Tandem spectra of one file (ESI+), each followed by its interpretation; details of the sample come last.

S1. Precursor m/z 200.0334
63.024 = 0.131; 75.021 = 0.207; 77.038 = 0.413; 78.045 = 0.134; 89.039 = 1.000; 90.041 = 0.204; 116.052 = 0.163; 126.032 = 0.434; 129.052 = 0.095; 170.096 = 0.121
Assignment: Tentative composition C11H6NO3+. This scan alone may not settle the call. Retention 1.6 min.

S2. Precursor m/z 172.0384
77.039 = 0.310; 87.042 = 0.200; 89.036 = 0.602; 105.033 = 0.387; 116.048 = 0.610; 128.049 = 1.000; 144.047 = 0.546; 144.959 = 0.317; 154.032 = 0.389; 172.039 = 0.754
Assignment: Ion C10H6NO2+, likely [M+H]+ of C10H5NO2; structure open. Retention 1.6 min.

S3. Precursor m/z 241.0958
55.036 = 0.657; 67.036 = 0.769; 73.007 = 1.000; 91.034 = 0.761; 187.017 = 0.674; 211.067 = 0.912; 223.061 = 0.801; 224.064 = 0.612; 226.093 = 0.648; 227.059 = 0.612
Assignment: Tentative composition C14H13N2O2+. This scan alone may not settle the call. Some main peaks are unassigned, so the spectrum may be mixed. Retention 1.7 min.

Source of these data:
Species: Antarctic bacteria
Instrument: Agilent QTOF
Treatment: untreated control
Medium: YES
Study: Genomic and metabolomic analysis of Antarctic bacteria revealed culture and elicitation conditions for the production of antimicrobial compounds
